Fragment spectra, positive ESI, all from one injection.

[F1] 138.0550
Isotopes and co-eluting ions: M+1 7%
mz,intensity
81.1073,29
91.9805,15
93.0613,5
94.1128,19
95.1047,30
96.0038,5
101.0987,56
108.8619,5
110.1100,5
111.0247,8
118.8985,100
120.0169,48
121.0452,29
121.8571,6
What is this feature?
Tentative composition C7H8NO2+. This scan alone may not settle the call. Some main peaks are unassigned, so the spectrum may be mixed. It comes off at 6.9 min. CE 35.

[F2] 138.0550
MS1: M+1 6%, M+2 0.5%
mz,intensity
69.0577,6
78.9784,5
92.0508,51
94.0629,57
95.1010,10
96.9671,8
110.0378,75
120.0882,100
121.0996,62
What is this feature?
Tentative composition C7H8NO2+. This scan alone may not settle the call. It comes off at 7.0 min. CE 35.

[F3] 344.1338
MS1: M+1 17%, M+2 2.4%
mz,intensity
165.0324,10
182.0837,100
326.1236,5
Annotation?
Tentative composition C15H22NO8+. This spectrum alone may not be enough to confirm it. Some main peaks are unassigned, so the spectrum may be mixed. It comes off at 7.1 min. CE 35.

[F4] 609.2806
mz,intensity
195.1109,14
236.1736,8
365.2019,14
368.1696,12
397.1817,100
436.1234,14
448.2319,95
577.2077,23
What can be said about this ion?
[M+H]+ of C33H40N2O9; best candidate, uncertain: Reserpine, COC(=O)C1C2CC3c4[nH]c5cc(OC)ccc5c4CCN3CC2CC(OC(=O)c2cc(OC)c(OC)c(OC)c2)C1OC. This scan alone may not settle the call. It comes off at 7.4 min. CE 35.
Candidates for C33H40N2O9 [M+H]+, with the chance of each: Reserpine, COC(=O)C1C2CC3c4[nH]c5cc(OC)ccc5c4CCN3CC2CC(OC(=O)c2cc(OC)c(OC)c(OC)c2)C1OC 0.52; Methoserpidine, COC(=O)C1C2CC3c4[nH]c5ccc(OC)cc5c4CCN3CC2CC(OC(=O)c2cc(OC)c(OC)c(OC)c2)C1OC 0.17; something else 0.31
Peak assignments: 448.2319 C24H34NO7+; 397.1817 C27H25O3+; 368.1696 C18H26NO7+; 365.2019 C26H25N2+

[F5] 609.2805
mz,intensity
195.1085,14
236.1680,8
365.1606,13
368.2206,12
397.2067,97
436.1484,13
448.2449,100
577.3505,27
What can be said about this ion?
Tentative composition C33H41N2O9+. Class: Corynanthean-type alkaloids. It comes off at 7.4 min. CE 35.
Candidates for C33H40N2O9 [M+H]+, with the chance of each: Reserpine, COC(=O)C1C2CC3c4[nH]c5cc(OC)ccc5c4CCN3CC2CC(OC(=O)c2cc(OC)c(OC)c(OC)c2)C1OC 0.30; Methoserpidine, COC(=O)C1C2CC3c4[nH]c5ccc(OC)cc5c4CCN3CC2CC(OC(=O)c2cc(OC)c(OC)c(OC)c2)C1OC 0.13; something else 0.57
Peak assignments: 368.2206 C23H30NO3+; 365.1606 C19H25O7+

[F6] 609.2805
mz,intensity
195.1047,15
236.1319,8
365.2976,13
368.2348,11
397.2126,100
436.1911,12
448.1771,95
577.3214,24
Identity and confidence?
[M+H]+ of C33H40N2O9; probably Reserpine, COC(=O)C1C2CC3c4[nH]c5cc(OC)ccc5c4CCN3CC2CC(OC(=O)c2cc(OC)c(OC)c(OC)c2)C1OC or a near isomer. This scan alone may not settle the call. It comes off at 7.4 min. CE 35.
Candidates for C33H40N2O9 [M+H]+, with the chance of each: Reserpine, COC(=O)C1C2CC3c4[nH]c5cc(OC)ccc5c4CCN3CC2CC(OC(=O)c2cc(OC)c(OC)c(OC)c2)C1OC 0.40; Methoserpidine, COC(=O)C1C2CC3c4[nH]c5ccc(OC)cc5c4CCN3CC2CC(OC(=O)c2cc(OC)c(OC)c(OC)c2)C1OC 0.15; something else 0.45
Peak assignments: 448.1771 C26H26NO6+; 365.2976 C25H37N2+

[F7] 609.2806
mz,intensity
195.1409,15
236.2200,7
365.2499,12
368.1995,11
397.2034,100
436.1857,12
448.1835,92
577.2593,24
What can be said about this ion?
[M+H]+ of C33H40N2O9; a weak lead is Reserpine, COC(=O)C1C2CC3c4[nH]c5cc(OC)ccc5c4CCN3CC2CC(OC(=O)c2cc(OC)c(OC)c(OC)c2)C1OC or something close to it. It comes off at 7.5 min. CE 35.
Candidates for C33H40N2O9 [M+H]+, with the chance of each: Reserpine, COC(=O)C1C2CC3c4[nH]c5cc(OC)ccc5c4CCN3CC2CC(OC(=O)c2cc(OC)c(OC)c(OC)c2)C1OC 0.36; something else 0.64
Peak assignments: 577.2593 C32H37N2O8+ loss of CH4O; 368.1995 C26H26NO+

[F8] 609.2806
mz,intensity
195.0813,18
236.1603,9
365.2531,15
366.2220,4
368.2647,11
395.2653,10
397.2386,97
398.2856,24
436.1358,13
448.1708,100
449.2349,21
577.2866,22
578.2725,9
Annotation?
[M+H]+ of C33H40N2O9; best candidate, uncertain: Reserpine, COC(=O)C1C2CC3c4[nH]c5cc(OC)ccc5c4CCN3CC2CC(OC(=O)c2cc(OC)c(OC)c(OC)c2)C1OC. This scan alone may not settle the call. It comes off at 7.5 min. CE 35.
Candidates for C33H40N2O9 [M+H]+, with the chance of each: Reserpine, COC(=O)C1C2CC3c4[nH]c5cc(OC)ccc5c4CCN3CC2CC(OC(=O)c2cc(OC)c(OC)c(OC)c2)C1OC 0.51; Methoserpidine, COC(=O)C1C2CC3c4[nH]c5ccc(OC)cc5c4CCN3CC2CC(OC(=O)c2cc(OC)c(OC)c(OC)c2)C1OC 0.15; something else 0.34
Peak assignments: 436.1358 C24H22NO7+; 398.2856 C29H36N+; 397.2386 C25H33O4+; 366.2220 C27H28N+; 195.0813 C14H11O+

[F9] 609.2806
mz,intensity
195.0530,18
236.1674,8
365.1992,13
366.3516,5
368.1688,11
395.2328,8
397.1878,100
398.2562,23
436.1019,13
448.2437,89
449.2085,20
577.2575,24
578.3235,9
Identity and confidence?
[M+H]+ of C33H40N2O9; best candidate, uncertain: Reserpine, COC(=O)C1C2CC3c4[nH]c5cc(OC)ccc5c4CCN3CC2CC(OC(=O)c2cc(OC)c(OC)c(OC)c2)C1OC. This scan alone may not settle the call. It comes off at 7.5 min. CE 35.
Candidates for C33H40N2O9 [M+H]+, with the chance of each: Reserpine, COC(=O)C1C2CC3c4[nH]c5cc(OC)ccc5c4CCN3CC2CC(OC(=O)c2cc(OC)c(OC)c(OC)c2)C1OC 0.51; Methoserpidine, COC(=O)C1C2CC3c4[nH]c5ccc(OC)cc5c4CCN3CC2CC(OC(=O)c2cc(OC)c(OC)c(OC)c2)C1OC 0.16; something else 0.33
Peak assignments: 577.2575 C32H37N2O8+ loss of CH4O; 436.1019 C23H18NO8+; 395.2328 C24H31N2O3+; 368.1688 C18H26NO7+

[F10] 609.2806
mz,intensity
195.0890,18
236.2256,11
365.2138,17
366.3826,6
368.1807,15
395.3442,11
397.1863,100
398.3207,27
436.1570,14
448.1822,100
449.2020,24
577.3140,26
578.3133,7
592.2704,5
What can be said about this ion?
[M+H]+ of C33H40N2O9; best candidate, uncertain: Reserpine, COC(=O)C1C2CC3c4[nH]c5cc(OC)ccc5c4CCN3CC2CC(OC(=O)c2cc(OC)c(OC)c(OC)c2)C1OC. This scan alone may not settle the call. It comes off at 7.6 min. CE 35.
Candidates for C33H40N2O9 [M+H]+, with the chance of each: Reserpine, COC(=O)C1C2CC3c4[nH]c5cc(OC)ccc5c4CCN3CC2CC(OC(=O)c2cc(OC)c(OC)c(OC)c2)C1OC 0.58; Methoserpidine, COC(=O)C1C2CC3c4[nH]c5ccc(OC)cc5c4CCN3CC2CC(OC(=O)c2cc(OC)c(OC)c(OC)c2)C1OC 0.11; something else 0.31
Peak assignments: 436.1570 C21H26NO9+; 397.1863 C20H29O8+

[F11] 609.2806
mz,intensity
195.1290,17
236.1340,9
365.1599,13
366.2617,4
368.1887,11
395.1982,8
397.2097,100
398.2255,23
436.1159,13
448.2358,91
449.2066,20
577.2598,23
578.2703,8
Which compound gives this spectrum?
[M+H]+ of C33H40N2O9; best candidate, uncertain: Reserpine, COC(=O)C1C2CC3c4[nH]c5cc(OC)ccc5c4CCN3CC2CC(OC(=O)c2cc(OC)c(OC)c(OC)c2)C1OC. It comes off at 7.6 min. CE 35.
Candidates for C33H40N2O9 [M+H]+, with the chance of each: Reserpine, COC(=O)C1C2CC3c4[nH]c5cc(OC)ccc5c4CCN3CC2CC(OC(=O)c2cc(OC)c(OC)c(OC)c2)C1OC 0.56; Methoserpidine, COC(=O)C1C2CC3c4[nH]c5ccc(OC)cc5c4CCN3CC2CC(OC(=O)c2cc(OC)c(OC)c(OC)c2)C1OC 0.21; something else 0.23
Peak assignments: 577.2598 C32H37N2O8+ loss of CH4O; 449.2066 C26H29N2O5+; 365.1599 C19H25O7+

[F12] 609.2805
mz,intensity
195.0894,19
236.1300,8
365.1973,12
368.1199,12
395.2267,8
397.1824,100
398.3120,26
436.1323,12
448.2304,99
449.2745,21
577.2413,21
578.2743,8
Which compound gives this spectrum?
[M+H]+ of C33H40N2O9; best candidate, uncertain: Reserpine, COC(=O)C1C2CC3c4[nH]c5cc(OC)ccc5c4CCN3CC2CC(OC(=O)c2cc(OC)c(OC)c(OC)c2)C1OC. This scan alone may not settle the call. It comes off at 7.6 min. CE 35.
Candidates for C33H40N2O9 [M+H]+, with the chance of each: Reserpine, COC(=O)C1C2CC3c4[nH]c5cc(OC)ccc5c4CCN3CC2CC(OC(=O)c2cc(OC)c(OC)c(OC)c2)C1OC 0.58; Methoserpidine, COC(=O)C1C2CC3c4[nH]c5ccc(OC)cc5c4CCN3CC2CC(OC(=O)c2cc(OC)c(OC)c(OC)c2)C1OC 0.11; something else 0.31
Peak assignments: 365.1973 C20H29O6+; 236.1300 C13H18NO3+

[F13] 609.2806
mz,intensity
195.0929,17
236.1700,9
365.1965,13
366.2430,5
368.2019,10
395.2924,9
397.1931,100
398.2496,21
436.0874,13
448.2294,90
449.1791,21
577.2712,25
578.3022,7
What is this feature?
[M+H]+ of C33H40N2O9; best candidate, uncertain: Reserpine, COC(=O)C1C2CC3c4[nH]c5cc(OC)ccc5c4CCN3CC2CC(OC(=O)c2cc(OC)c(OC)c(OC)c2)C1OC. This scan alone may not settle the call. It comes off at 7.6 min. CE 35.
Candidates for C33H40N2O9 [M+H]+, with the chance of each: Reserpine, COC(=O)C1C2CC3c4[nH]c5cc(OC)ccc5c4CCN3CC2CC(OC(=O)c2cc(OC)c(OC)c(OC)c2)C1OC 0.58; Methoserpidine, COC(=O)C1C2CC3c4[nH]c5ccc(OC)cc5c4CCN3CC2CC(OC(=O)c2cc(OC)c(OC)c(OC)c2)C1OC 0.11; something else 0.31
Peak assignments: 398.2496 C28H32NO+; 368.2019 C26H26NO+; 366.2430 C24H32NO2+; 365.1965 C20H29O6+; 195.0929 C13H11N2+

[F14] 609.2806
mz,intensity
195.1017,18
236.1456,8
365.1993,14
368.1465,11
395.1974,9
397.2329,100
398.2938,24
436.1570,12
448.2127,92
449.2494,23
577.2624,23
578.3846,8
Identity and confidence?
[M+H]+ of C33H40N2O9; best candidate, uncertain: Reserpine, COC(=O)C1C2CC3c4[nH]c5cc(OC)ccc5c4CCN3CC2CC(OC(=O)c2cc(OC)c(OC)c(OC)c2)C1OC. This scan alone may not settle the call. It comes off at 7.7 min. CE 35.
Candidates for C33H40N2O9 [M+H]+, with the chance of each: Reserpine, COC(=O)C1C2CC3c4[nH]c5cc(OC)ccc5c4CCN3CC2CC(OC(=O)c2cc(OC)c(OC)c(OC)c2)C1OC 0.51; Methoserpidine, COC(=O)C1C2CC3c4[nH]c5ccc(OC)cc5c4CCN3CC2CC(OC(=O)c2cc(OC)c(OC)c(OC)c2)C1OC 0.20; something else 0.29
Peak assignments: 448.2127 C27H30NO5+; 436.1570 C21H26NO9+; 397.2329 C20H33N2O6+; 236.1456 C17H18N+; 195.1017 C11H15O3+

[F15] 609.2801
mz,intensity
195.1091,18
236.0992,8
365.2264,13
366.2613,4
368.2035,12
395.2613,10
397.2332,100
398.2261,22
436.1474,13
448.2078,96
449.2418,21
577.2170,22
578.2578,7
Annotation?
[M+H]+ of C33H40N2O9; a weak lead is Methoserpidine, COC(=O)C1C2CC3c4[nH]c5ccc(OC)cc5c4CCN3CC2CC(OC(=O)c2cc(OC)c(OC)c(OC)c2)C1OC or something close to it. This scan alone may not settle the call. It comes off at 7.7 min. CE 35.
Candidates for C33H40N2O9 [M+H]+, with the chance of each: Reserpine, COC(=O)C1C2CC3c4[nH]c5cc(OC)ccc5c4CCN3CC2CC(OC(=O)c2cc(OC)c(OC)c(OC)c2)C1OC 0.30; Methoserpidine, COC(=O)C1C2CC3c4[nH]c5ccc(OC)cc5c4CCN3CC2CC(OC(=O)c2cc(OC)c(OC)c(OC)c2)C1OC 0.18; something else 0.52
Peak assignments: 449.2418 C27H33N2O4+; 397.2332 C20H33N2O6+

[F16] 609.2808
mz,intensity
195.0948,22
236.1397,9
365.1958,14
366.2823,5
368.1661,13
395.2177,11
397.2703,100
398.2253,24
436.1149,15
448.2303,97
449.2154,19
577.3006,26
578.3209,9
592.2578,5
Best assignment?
Tentative composition C33H41N2O9+. This scan alone may not settle the call. It comes off at 7.7 min. CE 35.

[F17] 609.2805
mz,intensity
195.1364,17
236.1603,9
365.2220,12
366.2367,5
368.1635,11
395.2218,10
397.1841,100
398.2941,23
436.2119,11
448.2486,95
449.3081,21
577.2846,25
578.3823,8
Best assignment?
[M+H]+ of C33H40N2O9; best candidate, uncertain: Reserpine, COC(=O)C1C2CC3c4[nH]c5cc(OC)ccc5c4CCN3CC2CC(OC(=O)c2cc(OC)c(OC)c(OC)c2)C1OC. This scan alone may not settle the call. It comes off at 7.8 min. CE 35.
Candidates for C33H40N2O9 [M+H]+, with the chance of each: Reserpine, COC(=O)C1C2CC3c4[nH]c5cc(OC)ccc5c4CCN3CC2CC(OC(=O)c2cc(OC)c(OC)c(OC)c2)C1OC 0.57; Methoserpidine, COC(=O)C1C2CC3c4[nH]c5ccc(OC)cc5c4CCN3CC2CC(OC(=O)c2cc(OC)c(OC)c(OC)c2)C1OC 0.11; something else 0.32
Peak assignments: 449.3081 C30H41O3+; 448.2486 C28H34NO4+; 436.2119 C26H30NO5+; 397.1841 C20H29O8+; 395.2218 C25H31O4+; 368.1635 C25H22NO2+; 365.2220 C23H29N2O2+; 195.1364 C12H19O2+

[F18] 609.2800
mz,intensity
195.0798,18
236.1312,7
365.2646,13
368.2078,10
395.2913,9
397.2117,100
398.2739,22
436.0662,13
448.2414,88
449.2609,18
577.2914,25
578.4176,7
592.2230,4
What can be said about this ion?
[M+H]+ of C33H40N2O9; best candidate, uncertain: Reserpine, COC(=O)C1C2CC3c4[nH]c5cc(OC)ccc5c4CCN3CC2CC(OC(=O)c2cc(OC)c(OC)c(OC)c2)C1OC. It comes off at 7.8 min. CE 35.
Candidates for C33H40N2O9 [M+H]+, with the chance of each: Reserpine, COC(=O)C1C2CC3c4[nH]c5cc(OC)ccc5c4CCN3CC2CC(OC(=O)c2cc(OC)c(OC)c(OC)c2)C1OC 0.56; Methoserpidine, COC(=O)C1C2CC3c4[nH]c5ccc(OC)cc5c4CCN3CC2CC(OC(=O)c2cc(OC)c(OC)c(OC)c2)C1OC 0.16; something else 0.28
Peak assignments: 397.2117 C23H29N2O4+; 368.2078 C19H30NO6+; 195.0798 C14H11O+

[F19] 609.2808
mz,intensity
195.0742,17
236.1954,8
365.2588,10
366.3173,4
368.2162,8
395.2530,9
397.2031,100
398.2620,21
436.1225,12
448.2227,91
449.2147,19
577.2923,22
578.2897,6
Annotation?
[M+H]+ of C33H40N2O9; best candidate, uncertain: Reserpine, COC(=O)C1C2CC3c4[nH]c5cc(OC)ccc5c4CCN3CC2CC(OC(=O)c2cc(OC)c(OC)c(OC)c2)C1OC. This scan alone may not settle the call. It comes off at 7.8 min. CE 35.
Candidates for C33H40N2O9 [M+H]+, with the chance of each: Reserpine, COC(=O)C1C2CC3c4[nH]c5cc(OC)ccc5c4CCN3CC2CC(OC(=O)c2cc(OC)c(OC)c(OC)c2)C1OC 0.52; Methoserpidine, COC(=O)C1C2CC3c4[nH]c5ccc(OC)cc5c4CCN3CC2CC(OC(=O)c2cc(OC)c(OC)c(OC)c2)C1OC 0.12; something else 0.36
Peak assignments: 397.2031 C24H29O5+; 395.2530 C21H35N2O5+; 365.2588 C24H33N2O+

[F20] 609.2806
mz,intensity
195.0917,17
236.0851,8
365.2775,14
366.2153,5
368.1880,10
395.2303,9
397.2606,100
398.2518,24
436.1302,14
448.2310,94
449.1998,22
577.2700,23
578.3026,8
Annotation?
Tentative composition C33H41N2O9+. This scan alone may not settle the call. It comes off at 7.8 min. CE 35.

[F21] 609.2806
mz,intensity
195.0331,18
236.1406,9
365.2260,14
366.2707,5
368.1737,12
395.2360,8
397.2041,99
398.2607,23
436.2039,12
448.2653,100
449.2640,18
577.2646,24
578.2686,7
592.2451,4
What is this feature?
[M+H]+ of C33H40N2O9; best candidate, uncertain: Reserpine, COC(=O)C1C2CC3c4[nH]c5cc(OC)ccc5c4CCN3CC2CC(OC(=O)c2cc(OC)c(OC)c(OC)c2)C1OC. This scan alone may not settle the call. It comes off at 7.9 min. CE 35.
Candidates for C33H40N2O9 [M+H]+, with the chance of each: Reserpine, COC(=O)C1C2CC3c4[nH]c5cc(OC)ccc5c4CCN3CC2CC(OC(=O)c2cc(OC)c(OC)c(OC)c2)C1OC 0.65; Methoserpidine, COC(=O)C1C2CC3c4[nH]c5ccc(OC)cc5c4CCN3CC2CC(OC(=O)c2cc(OC)c(OC)c(OC)c2)C1OC 0.13; something else 0.22

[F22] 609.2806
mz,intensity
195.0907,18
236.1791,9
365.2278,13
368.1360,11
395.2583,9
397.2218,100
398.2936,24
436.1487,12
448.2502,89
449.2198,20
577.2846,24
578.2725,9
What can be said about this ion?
[M+H]+ of C33H40N2O9; best candidate, uncertain: Reserpine, COC(=O)C1C2CC3c4[nH]c5cc(OC)ccc5c4CCN3CC2CC(OC(=O)c2cc(OC)c(OC)c(OC)c2)C1OC. This scan alone may not settle the call. It comes off at 7.9 min. CE 35.
Candidates for C33H40N2O9 [M+H]+, with the chance of each: Reserpine, COC(=O)C1C2CC3c4[nH]c5cc(OC)ccc5c4CCN3CC2CC(OC(=O)c2cc(OC)c(OC)c(OC)c2)C1OC 0.51; Methoserpidine, COC(=O)C1C2CC3c4[nH]c5ccc(OC)cc5c4CCN3CC2CC(OC(=O)c2cc(OC)c(OC)c(OC)c2)C1OC 0.14; something else 0.35
Peak assignments: 395.2583 C26H35O3+; 368.1360 C17H22NO8+; 195.0907 C13H11N2+

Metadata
Study organism: Cucurbita maxima
MS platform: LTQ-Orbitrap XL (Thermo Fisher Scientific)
Sample metadata: treatment: boiled; tissue: fruit; isolate: KDRI2022_SE67_CM0001
Project: LC-MS analysis of boiled squash
Accession: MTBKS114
